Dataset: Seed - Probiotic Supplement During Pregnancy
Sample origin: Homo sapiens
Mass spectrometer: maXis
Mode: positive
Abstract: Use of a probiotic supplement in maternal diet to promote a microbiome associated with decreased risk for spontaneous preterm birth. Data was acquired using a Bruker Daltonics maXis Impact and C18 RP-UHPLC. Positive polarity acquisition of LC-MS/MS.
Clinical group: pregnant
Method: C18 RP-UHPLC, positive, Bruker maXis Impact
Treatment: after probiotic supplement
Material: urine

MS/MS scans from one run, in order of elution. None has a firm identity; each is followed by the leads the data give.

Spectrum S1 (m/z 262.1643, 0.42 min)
• 85.0278 ... 1000 [C4H5O2+]
• 86.0312 ... 64
• 98.0620 ... 45 [C5H8NO+]
• 99.0451 ... 64 [C5H7O2+]
• 103.0374 ... 40
• 117.9880 ... 51
• 119.0521 ... 32
• 134.0726 ... 62
• 144.1024 ... 131 [C7H14NO2+]
• 145.0495 ... 110 [C6H9O4+]
• 146.0564 ... 37
• 150.0628 ... 37
• 174.1083 ... 31
• 200.1198 ... 170
• 204.1193 ... 33
• 218.1282 ... 241
• 219.1317 ... 42
• 262.1640 ... 236 [C12H24NO5+ (precursor)]
Tentatively the lipid CAR 5:0;O (C12H23NO5, [M+H]+). This scan alone may not settle the call.

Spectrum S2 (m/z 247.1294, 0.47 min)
• 72.0803 ... 310 [C4H10N+]
• 84.0445 ... 733 [C4H6NO+]
• 86.0590 ... 106 [C4H8NO+]
• 118.0875 ... 72 [C5H12NO2+]
• 119.0368 ... 89
• 120.0815 ... 1000 [C8H10N+]
• 125.0706 ... 166 [C6H9N2O+]
• 130.0503 ... 197 [C5H8NO3+]
• 132.0657 ... 313 [C5H10NO3+]
• 136.0622 ... 916 [C4H10NO4+]
• 153.1011 ... 76
• 156.1035 ... 223 [C8H14NO2+ loss of C2H5NO3]
• 166.0866 ... 258 [C9H12NO2+ loss of CH7NO3]
• 181.0970 ... 902 [C9H13N2O2+ loss of CH6O3]
• 182.1013 ... 70
• 184.0970 ... 538 [C9H14NO3+ loss of CH5NO2]
• 185.1014 ... 93
• 230.1042 ... 83 [C10H16NO5+ loss of NH3]
Ion C10H19N2O5+, likely [M+H]+ of C10H18N2O5; structure open. Likely class: Carboxylic acids and derivatives.
Possible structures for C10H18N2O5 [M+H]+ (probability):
gamma-glutamylvaline, CC(C)C(NC(=O)CCC(N)C(=O)O)C(=O)O 0.27
2-amino-5-[[(1S)-1-carboxybutyl]amino]-5-oxopentanoic acid, CCCC(NC(=O)CCC(N)C(=O)O)C(=O)O 0.07
not listed 0.66

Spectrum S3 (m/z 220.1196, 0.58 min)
• 70.0287 ... 222 [C3H4NO+]
• 85.0643 ... 166 [C5H9O+]
• 90.0549 ... 285 [C3H8NO2+]
• 95.0502 ... 273 [C6H7O+]
• 96.0826 ... 111 [C6H10N+]
• 98.0234 ... 606 [C4H4NO2+]
• 100.0759 ... 228 [C5H10NO+]
• 112.0747 ... 106
• 113.0611 ... 107 [C6H9O2+]
• 124.0764 ... 714 [C7H10NO+ loss of C2H8O4]
• 130.0668 ... 1000 [C9H8N+ loss of H10O5]
• 132.0451 ... 967 [C8H6NO+ loss of CH12O4]
• 142.0872 ... 253 [C7H12NO2+ loss of C2H6O3]
• 157.0777 ... 274
• 158.0610 ... 879
• 175.0882 ... 249
• 184.0973 ... 227 [C9H14NO3+ loss of 2 H2O]
• 202.1093 ... 188 [C9H16NO4+ loss of H2O]
Likely pantothenic acid, CC(C)(CO)C(O)C(=O)NCCC(=O)O (C9H17NO5, [M+H]+). Likely class: Organooxygen compounds.
Possible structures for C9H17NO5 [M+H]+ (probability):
pantothenic acid, CC(C)(CO)C(O)C(=O)NCCC(=O)O 0.81
3-[(3,5-dihydroxy-3-methylpentanoyl)amino]propanoic acid, CC(O)(CCO)CC(=O)NCCC(=O)O 0.03
not listed 0.16

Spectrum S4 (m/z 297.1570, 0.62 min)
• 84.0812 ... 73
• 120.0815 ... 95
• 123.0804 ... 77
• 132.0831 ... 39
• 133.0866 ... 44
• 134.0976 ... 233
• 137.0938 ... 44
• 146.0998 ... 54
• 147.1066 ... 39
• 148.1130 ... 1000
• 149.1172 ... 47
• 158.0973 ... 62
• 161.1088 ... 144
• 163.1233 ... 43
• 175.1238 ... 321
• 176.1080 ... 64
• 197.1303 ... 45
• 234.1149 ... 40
Tentative formulas, best first: C13H21N4O4+ (93% of fragment height). By mass alone: 134.0976 C9H12N+, 84.0812 C5H10N+.

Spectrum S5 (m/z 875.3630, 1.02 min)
• 126.0558 ... 195 [C6H8NO2+]
• 138.0549 ... 67 [C7H8NO2+]
• 144.0686 ... 34
• 168.0697 ... 53
• 186.0774 ... 324 [C8H12NO4+]
• 204.0887 ... 1000 [C8H14NO5+]
• 205.0938 ... 121
• 215.0563 ... 32
• 219.1361 ... 495 [C9H19N2O4+]
• 227.0818 ... 79 [C13H11N2O2+]
• 274.0939 ... 340 [C11H16NO7+]
• 275.0996 ... 41
• 292.1024 ... 136
• 348.0706 ... 51
• 366.1418 ... 136
• 422.2122 ... 299
• 423.2128 ... 61
• 657.2384 ... 45
Best ion formula, uncertain: C34H59N4O22+.

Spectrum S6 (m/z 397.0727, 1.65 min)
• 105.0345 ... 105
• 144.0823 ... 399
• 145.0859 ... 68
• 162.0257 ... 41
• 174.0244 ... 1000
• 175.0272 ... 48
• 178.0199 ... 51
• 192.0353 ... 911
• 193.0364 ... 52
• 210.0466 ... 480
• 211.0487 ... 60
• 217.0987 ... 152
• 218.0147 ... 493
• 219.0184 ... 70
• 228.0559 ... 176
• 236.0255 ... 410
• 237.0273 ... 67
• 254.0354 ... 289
Tentative formulas, best first: C16H17N2O8S+ (100% of fragment height). By mass alone: 144.0823 C10H10N+.

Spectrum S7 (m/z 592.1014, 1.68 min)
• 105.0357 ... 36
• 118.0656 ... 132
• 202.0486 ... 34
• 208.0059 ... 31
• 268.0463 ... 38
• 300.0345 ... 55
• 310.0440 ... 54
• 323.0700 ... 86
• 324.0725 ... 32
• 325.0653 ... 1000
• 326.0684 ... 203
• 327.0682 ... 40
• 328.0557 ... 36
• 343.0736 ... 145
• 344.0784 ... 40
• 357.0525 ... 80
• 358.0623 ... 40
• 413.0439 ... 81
Tentative formulas, best first: C22H26NO16S+ (100% of fragment height).

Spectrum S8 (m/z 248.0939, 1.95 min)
• 84.0442 ... 206 [C4H6NO+]
• 84.0808 ... 31
• 85.0061 ... 27
• 85.0290 ... 1000 [C4H5O2+]
• 86.0316 ... 56
• 87.0361 ... 25
• 91.0553 ... 332 [C7H7+]
• 92.0589 ... 23
• 129.0810 ... 41
• 130.0514 ... 213 [C5H8NO3+]
• 136.0769 ... 147 [C8H10NO+]
• 144.1038 ... 46
• 187.0982 ... 64
• 188.1012 ... 21
• 246.1706 ... 46
Ion C13H14NO4+, likely [M+H]+ of C13H13NO4; structure open.

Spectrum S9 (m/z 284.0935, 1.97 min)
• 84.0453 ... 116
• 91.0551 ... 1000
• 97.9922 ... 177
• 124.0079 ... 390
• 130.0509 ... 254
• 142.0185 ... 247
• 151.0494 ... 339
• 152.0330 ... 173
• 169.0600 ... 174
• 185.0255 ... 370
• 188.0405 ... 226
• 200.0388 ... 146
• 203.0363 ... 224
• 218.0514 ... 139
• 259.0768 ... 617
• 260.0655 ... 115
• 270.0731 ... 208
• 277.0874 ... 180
By mass alone: 91.0551 C7H7+, 84.0453 C4H6NO+. Often a marker: 91.0551 (benzyl or tropylium); isomers are possible.

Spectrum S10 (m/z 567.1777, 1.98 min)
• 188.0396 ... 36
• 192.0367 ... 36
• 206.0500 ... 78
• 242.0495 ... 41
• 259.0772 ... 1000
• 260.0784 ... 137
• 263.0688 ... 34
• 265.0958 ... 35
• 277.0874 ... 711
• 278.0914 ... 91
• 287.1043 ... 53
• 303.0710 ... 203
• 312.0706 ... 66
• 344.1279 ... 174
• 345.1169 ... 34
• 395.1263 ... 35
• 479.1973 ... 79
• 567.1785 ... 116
Tentative formulas, best first: C24H31N4O10S+ (100% of fragment height).

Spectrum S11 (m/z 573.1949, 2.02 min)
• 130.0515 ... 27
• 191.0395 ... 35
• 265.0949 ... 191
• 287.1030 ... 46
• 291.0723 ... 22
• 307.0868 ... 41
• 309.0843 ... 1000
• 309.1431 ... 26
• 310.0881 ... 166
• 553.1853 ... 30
Tentative formulas, best first: C24H33N2O14+ (96% of fragment height).

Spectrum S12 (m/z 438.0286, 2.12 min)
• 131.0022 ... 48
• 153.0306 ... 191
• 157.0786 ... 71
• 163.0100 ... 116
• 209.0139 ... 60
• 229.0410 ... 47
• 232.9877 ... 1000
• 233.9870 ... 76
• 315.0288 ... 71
Reads as inorganic or metal-containing ion.

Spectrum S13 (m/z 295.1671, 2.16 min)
• 161.1083 ... 1000 [C10H13N2+]
• 162.1126 ... 104
• 181.0176 ... 39
• 295.1673 ... 841 [C15H23N2O4+ (precursor)]
[M+H]+ of C15H22N2O4; probably H-Tyr-Leu-OH, CC(C)CC(NC(=O)C(N)Cc1ccc(O)cc1)C(=O)O or a near isomer. Likely class: Carboxylic acids and derivatives. This scan alone may not settle the call.
Possible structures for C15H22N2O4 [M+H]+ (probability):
H-Tyr-Leu-OH, CC(C)CC(NC(=O)C(N)Cc1ccc(O)cc1)C(=O)O 0.36
H-Tyr-Ile-OH, CCC(C)C(NC(=O)C(N)Cc1ccc(O)cc1)C(=O)O 0.08
not listed 0.56

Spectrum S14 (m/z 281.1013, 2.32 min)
• 93.0700 ... 52
• 103.0551 ... 90
• 119.0376 ... 90
• 120.0843 ... 43
• 128.1046 ... 44
• 136.0638 ... 1000 [C5H6N5+]
• 137.0601 ... 176
• 162.0428 ... 563 [C6H4N5O+]
• 163.0406 ... 71
• 174.0954 ... 44
[M+H]+ of C10H12N6O4; best candidate, uncertain: 3-hydroxy-2-(7H-purin-6-ylcarbamoylamino)butanoic acid, CC(O)C(NC(=O)Nc1ncnc2nc[nH]c12)C(=O)O.
Possible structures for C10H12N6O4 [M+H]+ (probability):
3-hydroxy-2-(7H-purin-6-ylcarbamoylamino)butanoic acid, CC(O)C(NC(=O)Nc1ncnc2nc[nH]c12)C(=O)O 0.63
not listed 0.37

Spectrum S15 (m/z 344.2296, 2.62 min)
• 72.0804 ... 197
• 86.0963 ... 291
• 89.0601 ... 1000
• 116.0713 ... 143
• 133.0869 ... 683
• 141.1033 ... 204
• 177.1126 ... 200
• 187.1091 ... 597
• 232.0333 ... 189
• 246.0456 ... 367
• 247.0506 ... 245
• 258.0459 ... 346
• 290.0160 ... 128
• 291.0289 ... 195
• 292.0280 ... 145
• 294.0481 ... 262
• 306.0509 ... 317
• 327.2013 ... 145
Best ion formula, uncertain: C14H34NO8+. Some main peaks are unassigned, so the spectrum may be mixed.

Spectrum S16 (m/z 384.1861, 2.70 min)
• 143.0880 ... 172 [C11H11+]
• 145.1026 ... 132 [C11H13+]
• 157.1027 ... 236 [C12H13+]
• 195.1176 ... 126 [C15H15+]
• 197.1359 ... 173
• 199.1495 ... 1000 [C15H19+]
• 200.1529 ... 123
• 209.1354 ... 131
• 210.1875 ... 188 [C13H24NO+]
• 213.1652 ... 428 [C16H21+]
• 225.1643 ... 232 [C17H21+]
• 251.1822 ... 514 [C16H27S+]
• 268.2074 ... 305
• 269.1917 ... 373
• 286.2184 ... 724 [C19H28NO+ loss of H2O4S]
• 287.2203 ... 177
• 304.2282 ... 192 [C19H30NO2+ loss of SO3]
• 384.1844 ... 433 [C19H30NO5S+ (precursor)]
Ion C19H30NO5S+, likely [M+H]+ of C19H29NO5S; structure open. Likely class: Steroids and steroid derivatives.

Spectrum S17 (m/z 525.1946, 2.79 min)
• 85.0308 ... 49
• 204.0882 ... 65
• 216.0903 ... 763
• 217.0950 ... 121
• 230.1109 ... 75
• 240.0914 ... 141
• 241.1018 ... 100
• 246.0972 ... 50
• 258.1004 ... 67
• 272.1192 ... 53
• 300.1120 ... 1000
• 301.1122 ... 230
• 333.1319 ... 82
• 347.1607 ... 86
• 361.1300 ... 143
• 375.1428 ... 103
• 376.1484 ... 54 [C13H22N5O8+]
• 393.1544 ... 470 [C16H21N6O6+]
[M+H]+ of C21H28N6O10; best candidate, uncertain: COC(=O)NC(C(=O)OC)C(O)Cc1c(C)nc2n(C)c3c(ncn3C3OC(CO)C(O)C3O)c(=O)n12.
Possible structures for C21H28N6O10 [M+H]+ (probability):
COC(=O)NC(C(=O)OC)C(O)Cc1c(C)nc2n(C)c3c(ncn3C3OC(CO)C(O)C3O)c(=O)n12 0.57
not listed 0.43

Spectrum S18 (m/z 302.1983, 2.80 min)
• 81.0710 ... 1000 [C6H9+]
• 85.0289 ... 251 [C4H5O2+]
• 99.0808 ... 865 [C6H11O+]
• 100.0847 ... 107
• 109.0667 ... 192 [C7H9O+]
• 113.0241 ... 119 [C5H5O3+]
• 132.0823 ... 259 [C9H10N+]
• 141.0187 ... 293 [C6H5O4+]
• 144.0821 ... 133 [C10H10N+]
• 144.1038 ... 196 [C7H14NO2+]
• 145.0497 ... 110 [C6H9O4+]
• 159.0927 ... 951
• 160.0952 ... 108
• 170.0605 ... 197
• 231.1215 ... 306
• 232.1238 ... 101
• 243.1249 ... 142 [C12H19O5+ loss of C3H9N]
• 302.1971 ... 852 [C15H28NO5+ (precursor)]
Best ion formula, uncertain: C15H28NO5+.

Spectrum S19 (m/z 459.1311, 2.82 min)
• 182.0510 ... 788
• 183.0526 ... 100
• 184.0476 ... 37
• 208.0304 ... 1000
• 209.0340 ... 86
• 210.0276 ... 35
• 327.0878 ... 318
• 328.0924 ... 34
Likely CSc1nc(NC(=O)NC(C(=O)O)C(C)O)c2ncn(C3OC(CO)C(O)C3O)c2n1 (C16H22N6O8S, [M+H]+). Likely class: Purine nucleosides.
Possible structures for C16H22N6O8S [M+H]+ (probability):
CSc1nc(NC(=O)NC(C(=O)O)C(C)O)c2ncn(C3OC(CO)C(O)C3O)c2n1 0.74
not listed 0.26

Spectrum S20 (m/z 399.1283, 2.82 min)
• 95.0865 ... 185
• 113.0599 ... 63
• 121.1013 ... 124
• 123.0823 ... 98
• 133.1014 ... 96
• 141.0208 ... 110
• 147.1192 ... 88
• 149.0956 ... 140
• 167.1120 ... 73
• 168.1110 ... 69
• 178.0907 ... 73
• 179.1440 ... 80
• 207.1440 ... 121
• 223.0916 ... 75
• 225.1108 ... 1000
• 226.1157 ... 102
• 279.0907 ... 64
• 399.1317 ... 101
Ion formula C17H20N4NaO6+; adduct and structure open. This scan alone may not settle the call.

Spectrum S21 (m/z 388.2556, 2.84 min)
• 87.0442 ... 72 [C4H7O2+]
• 89.0603 ... 1000 [C4H9O2+]
• 90.0641 ... 66
• 131.0705 ... 44 [C6H11O3+]
• 133.0872 ... 877 [C6H13O3+]
• 134.0916 ... 78
• 177.1137 ... 323 [C8H17O4+]
• 178.1180 ... 41
• 327.2041 ... 28
• 371.2283 ... 84 [C16H35O9+ loss of NH3]
• 372.2356 ... 39
Likely Octaethylene glycol, OCCOCCOCCOCCOCCOCCOCCOCCO (C16H34O9, [M+NH4]+). Likely class: Organooxygen compounds.
Possible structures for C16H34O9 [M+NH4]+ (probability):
Octaethylene glycol, OCCOCCOCCOCCOCCOCCOCCOCCO 0.88
not listed 0.12

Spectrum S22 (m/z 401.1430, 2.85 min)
• 87.0449 ... 213 [C4H7O2+]
• 89.0602 ... 605 [C4H9O2+]
• 103.0395 ... 1000 [C4H7O3+]
• 131.0721 ... 224 [C6H11O3+]
• 133.0873 ... 480 [C6H13O3+]
• 135.0472 ... 92
• 147.0667 ... 220 [C6H11O4+]
• 149.0974 ... 100 [C10H13O+]
• 150.0928 ... 227
• 175.1015 ... 141
• 177.1128 ... 239 [C8H17O4+]
• 181.0784 ... 147
• 189.1345 ... 135
• 199.0879 ... 139
• 209.0731 ... 172
• 225.1103 ... 347 [C10H18NaO4+]
• 227.0836 ... 336
• 385.2000 ... 108
Best ion formula, uncertain: C16H26NaO10+. This scan alone may not settle the call.

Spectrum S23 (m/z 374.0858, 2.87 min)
• 99.0433 ... 56
• 120.0820 ... 75 [C8H10N+]
• 130.0650 ... 147
• 131.0707 ... 51
• 149.0624 ... 39
• 171.0755 ... 34
• 176.0730 ... 44 [C10H10NO2+]
• 181.0132 ... 34
• 198.0544 ... 1000 [C10H9NNaO2+]
• 199.0604 ... 100
• 214.0183 ... 34
• 232.0363 ... 35
• 235.0894 ... 50
• 243.0895 ... 102 [C11H15O6+]
• 339.1166 ... 34
Ion C16H17NNaO8+, likely [M+Na]+ of C16H17NO8; structure open.

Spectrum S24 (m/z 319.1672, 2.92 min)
• 85.0290 ... 276 [C4H5O2+]
• 130.0663 ... 1000 [C9H8N+]
• 131.0695 ... 90
• 144.1027 ... 62 [C7H14NO2+]
• 176.0721 ... 131 [C10H10NO2+]
• 260.0929 ... 53 [C14H14NO4+ loss of C3H9N]
• 319.1666 ... 104 [C17H23N2O4+ (precursor)]
[M+H]+ of C17H22N2O4; best candidate, uncertain: C[N+](C)(C)CC(CC(=O)[O-])OC(=O)Cc1c[nH]c2ccccc12. Likely class: Indoles and derivatives.
Possible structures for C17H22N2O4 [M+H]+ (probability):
C[N+](C)(C)CC(CC(=O)[O-])OC(=O)Cc1c[nH]c2ccccc12 0.64
not listed 0.36

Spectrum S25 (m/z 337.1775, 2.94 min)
• 85.0284 ... 220 [C4H5O2+]
• 94.0641 ... 25
• 106.0670 ... 21
• 120.0826 ... 27
• 130.0667 ... 196 [C9H8N+]
• 135.0472 ... 21
• 144.1026 ... 65 [C7H14NO2+]
• 148.0771 ... 1000 [C9H10NO+]
• 149.0797 ... 83
• 162.1130 ... 29
• 176.0726 ... 291 [C10H10NO2+]
• 177.0735 ... 40
• 185.0459 ... 29
• 194.0831 ... 21
• 255.0907 ... 21
• 278.1028 ... 52 [C14H16NO5+ loss of C3H9N]
• 337.1757 ... 147 [C17H25N2O5+ (precursor)]
Best ion formula, uncertain: C17H25N2O5+.
Possible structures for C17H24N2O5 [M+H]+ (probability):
C[N+](C)(C)CC(CC(=O)[O-])OC(=O)CCC(=O)Nc1ccccc1 (in silico) 0.14
not listed 0.86
